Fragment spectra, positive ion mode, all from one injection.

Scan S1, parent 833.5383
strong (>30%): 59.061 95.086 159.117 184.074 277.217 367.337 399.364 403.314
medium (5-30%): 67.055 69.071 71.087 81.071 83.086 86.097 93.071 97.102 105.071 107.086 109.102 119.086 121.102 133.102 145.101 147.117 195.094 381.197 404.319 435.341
Fragments with one fitting formula: 121.102 C9H13+, 119.086 C9H11+, 109.102 C8H13+, 107.086 C8H11+, 105.071 C8H9+, 97.102 C7H13+, 95.086 C7H11+, 93.071 C7H9+, 86.097 C5H12N+, 83.086 C6H11+, 81.071 C6H9+, 71.087 C5H11+, 69.071 C5H9+, 67.055 C5H7+, 59.061 C2H7N2+. No formula scored well. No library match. RT 880 s.

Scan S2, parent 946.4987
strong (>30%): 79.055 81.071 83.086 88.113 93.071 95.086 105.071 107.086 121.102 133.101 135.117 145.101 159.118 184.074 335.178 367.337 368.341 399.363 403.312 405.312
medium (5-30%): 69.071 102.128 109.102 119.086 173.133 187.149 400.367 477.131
Fragments with one fitting formula: 119.086 C9H11+, 109.102 C8H13+, 107.086 C8H11+, 105.071 C8H9+, 102.128 C6H16N+, 95.086 C7H11+, 93.071 C7H9+, 88.113 C5H14N+, 83.086 C6H11+, 81.071 C6H9+, 79.055 C6H7+, 69.071 C5H9+. No formula scored well. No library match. RT 880 s.

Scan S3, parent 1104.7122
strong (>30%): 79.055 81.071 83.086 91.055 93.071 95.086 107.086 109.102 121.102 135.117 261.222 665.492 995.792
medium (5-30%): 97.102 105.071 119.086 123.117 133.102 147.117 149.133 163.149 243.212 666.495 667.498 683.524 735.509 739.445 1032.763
Fragments with one fitting formula: 163.149 C12H19+, 133.102 C10H13+, 123.117 C9H15+, 121.102 C9H13+, 119.086 C9H11+, 109.102 C8H13+, 107.086 C8H11+, 105.071 C8H9+, 97.102 C7H13+, 95.086 C7H11+, 93.071 C7H9+, 91.055 C7H7+, 83.086 C6H11+, 81.071 C6H9+, 79.055 C6H7+. No formula scored well. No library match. RT 880 s.

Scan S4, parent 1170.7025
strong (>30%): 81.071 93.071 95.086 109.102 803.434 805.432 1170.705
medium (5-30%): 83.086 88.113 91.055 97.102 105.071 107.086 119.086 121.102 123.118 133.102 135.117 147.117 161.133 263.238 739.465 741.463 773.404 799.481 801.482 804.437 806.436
Fragments with one fitting formula: 123.118 C9H15+, 121.102 C9H13+, 119.086 C9H11+, 109.102 C8H13+, 107.086 C8H11+, 105.071 C8H9+, 97.102 C7H13+, 95.086 C7H11+, 93.071 C7H9+, 91.055 C7H7+, 88.113 C5H14N+, 83.086 C6H11+, 81.071 C6H9+. No formula scored well. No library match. RT 881 s.

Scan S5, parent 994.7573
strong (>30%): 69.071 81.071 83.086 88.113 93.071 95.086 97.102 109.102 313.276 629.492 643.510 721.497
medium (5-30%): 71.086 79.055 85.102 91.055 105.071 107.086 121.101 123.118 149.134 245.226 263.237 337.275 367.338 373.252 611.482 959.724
Neutral losses: H2O + NH3 to 959.724. Fragments with one fitting formula: 149.134 C11H17+, 123.118 C9H15+, 109.102 C8H13+, 107.086 C8H11+, 105.071 C8H9+, 97.102 C7H13+, 95.086 C7H11+, 93.071 C7H9+, 91.055 C7H7+, 88.113 C5H14N+, 85.102 C6H13+, 83.086 C6H11+, 81.071 C6H9+, 79.055 C6H7+, 71.086 C5H11+, 69.071 C5H9+. No formula scored well. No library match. RT 881 s.

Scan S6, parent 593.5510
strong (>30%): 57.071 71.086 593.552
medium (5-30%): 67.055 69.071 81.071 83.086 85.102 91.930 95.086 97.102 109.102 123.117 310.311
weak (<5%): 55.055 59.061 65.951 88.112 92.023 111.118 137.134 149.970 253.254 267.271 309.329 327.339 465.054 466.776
Ion formula probably C38H73O4+. Class: Glycerolipids. RT 881 s.
Peak formulas, by exact mass: 55.055 C4H7+; 57.071 C4H9+; 67.055 C5H7+; 69.071 C5H9+; 71.086 C5H11+; 81.071 C6H9+; 83.086 C6H11+; 85.102 C6H13+; 95.086 C7H11+; 97.102 C7H13+; 109.102 C8H13+; 111.118 C8H15+; 123.117 C9H15+; 253.254 C17H33O+; 267.271 C18H35O+; 593.552 C38H73O4+ (precursor)

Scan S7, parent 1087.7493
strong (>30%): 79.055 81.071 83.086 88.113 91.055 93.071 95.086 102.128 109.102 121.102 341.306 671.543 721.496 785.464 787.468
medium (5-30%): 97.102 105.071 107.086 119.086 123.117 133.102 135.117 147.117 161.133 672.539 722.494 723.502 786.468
Fragments with one fitting formula: 123.117 C9H15+, 121.102 C9H13+, 109.102 C8H13+, 107.086 C8H11+, 105.071 C8H9+, 102.128 C6H16N+, 97.102 C7H13+, 95.086 C7H11+, 93.071 C7H9+, 91.055 C7H7+, 88.113 C5H14N+, 83.086 C6H11+, 81.071 C6H9+, 79.055 C6H7+. No formula scored well. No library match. RT 881 s.

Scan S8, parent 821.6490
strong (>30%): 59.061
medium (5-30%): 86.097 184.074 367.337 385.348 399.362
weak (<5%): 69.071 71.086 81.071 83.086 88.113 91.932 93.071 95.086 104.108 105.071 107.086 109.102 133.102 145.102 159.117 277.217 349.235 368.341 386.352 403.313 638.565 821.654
Fragments with one fitting formula: 86.097 C5H12N+, 59.061 C2H7N2+. No formula scored well. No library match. RT 882 s.

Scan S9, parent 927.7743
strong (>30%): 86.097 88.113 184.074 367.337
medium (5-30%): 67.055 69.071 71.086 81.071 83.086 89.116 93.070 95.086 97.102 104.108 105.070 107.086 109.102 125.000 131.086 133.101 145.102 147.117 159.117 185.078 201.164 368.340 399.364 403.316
Fragments with one fitting formula: 109.102 C8H13+, 107.086 C8H11+, 105.070 C8H9+, 104.108 C5H14NO+, 97.102 C7H13+, 95.086 C7H11+, 93.070 C7H9+, 88.113 C5H14N+, 86.097 C5H12N+, 83.086 C6H11+, 81.071 C6H9+, 71.086 C5H11+, 69.071 C5H9+, 67.055 C5H7+. No formula scored well. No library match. RT 883 s.

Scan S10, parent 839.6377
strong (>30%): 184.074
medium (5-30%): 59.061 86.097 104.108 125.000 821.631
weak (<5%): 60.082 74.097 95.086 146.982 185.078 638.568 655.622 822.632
Neutral losses: H2O to 821.631. Fragments with one fitting formula: 104.108 C5H14NO+, 86.097 C5H12N+, 59.061 C2H7N2+. No formula scored well. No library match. RT 883 s.

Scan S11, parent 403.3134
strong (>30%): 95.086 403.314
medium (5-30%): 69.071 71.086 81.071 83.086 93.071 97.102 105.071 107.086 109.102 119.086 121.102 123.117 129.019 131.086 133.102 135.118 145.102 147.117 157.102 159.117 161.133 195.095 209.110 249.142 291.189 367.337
Neutral losses: HCl to 367.337. Fragments with one fitting formula: 157.102 C12H13+, 135.118 C10H15+, 123.117 C9H15+, 121.102 C9H13+, 119.086 C9H11+, 109.102 C8H13+, 107.086 C8H11+, 105.071 C8H9+, 97.102 C7H13+, 95.086 C7H11+, 93.071 C7H9+, 83.086 C6H11+, 81.071 C6H9+, 71.086 C5H11+, 69.071 C5H9+. Tentative formulas, best first: C28H39N2+ 0.08. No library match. RT 884 s.

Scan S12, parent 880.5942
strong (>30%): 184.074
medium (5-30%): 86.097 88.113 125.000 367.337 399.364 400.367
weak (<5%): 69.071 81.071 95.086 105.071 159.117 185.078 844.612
Ion formula probably C52H83NO8P+. This scan alone may not settle the call. RT 884 s.
Peak formulas, by exact mass: 86.097 C5H12N+; 88.113 C5H14N+; 125.000 C2H6O4P+; 367.337 C27H43+; 399.364 C28H47O+

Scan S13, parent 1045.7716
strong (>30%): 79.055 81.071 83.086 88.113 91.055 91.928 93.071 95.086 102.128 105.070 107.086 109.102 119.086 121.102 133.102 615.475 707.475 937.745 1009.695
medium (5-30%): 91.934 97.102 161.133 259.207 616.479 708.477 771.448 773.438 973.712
Fragments with one fitting formula: 133.102 C10H13+, 121.102 C9H13+, 109.102 C8H13+, 107.086 C8H11+, 105.070 C8H9+, 102.128 C6H16N+, 97.102 C7H13+, 95.086 C7H11+, 93.071 C7H9+, 91.055 C7H7+, 88.113 C5H14N+, 83.086 C6H11+, 81.071 C6H9+, 79.055 C6H7+. No formula scored well. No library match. RT 884 s.

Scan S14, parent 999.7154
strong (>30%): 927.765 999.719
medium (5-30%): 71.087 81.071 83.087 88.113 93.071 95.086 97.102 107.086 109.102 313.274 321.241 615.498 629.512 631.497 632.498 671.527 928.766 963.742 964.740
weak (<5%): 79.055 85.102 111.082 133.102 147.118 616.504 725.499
Neutral losses: HCl to 963.742. Fragments with one fitting formula: 147.118 C11H15+, 133.102 C10H13+, 111.082 C7H11O+, 109.102 C8H13+, 107.086 C8H11+, 97.102 C7H13+, 95.086 C7H11+, 93.071 C7H9+, 88.113 C5H14N+, 85.102 C6H13+, 83.087 C6H11+, 81.071 C6H9+, 79.055 C6H7+, 71.087 C5H11+. No formula scored well. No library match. RT 884 s.

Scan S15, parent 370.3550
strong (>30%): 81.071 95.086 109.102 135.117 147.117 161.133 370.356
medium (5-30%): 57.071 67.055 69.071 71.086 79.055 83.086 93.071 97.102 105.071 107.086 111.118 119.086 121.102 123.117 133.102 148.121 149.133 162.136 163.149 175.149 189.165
Ion formula C27H45+; adduct and structure open. Class: Steroids and steroid derivatives. What was isolated is the M+1 isotope of that ion. RT 885 s.

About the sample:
Sample origin: Homo sapiens
MS platform: Q-Exactive
Preparation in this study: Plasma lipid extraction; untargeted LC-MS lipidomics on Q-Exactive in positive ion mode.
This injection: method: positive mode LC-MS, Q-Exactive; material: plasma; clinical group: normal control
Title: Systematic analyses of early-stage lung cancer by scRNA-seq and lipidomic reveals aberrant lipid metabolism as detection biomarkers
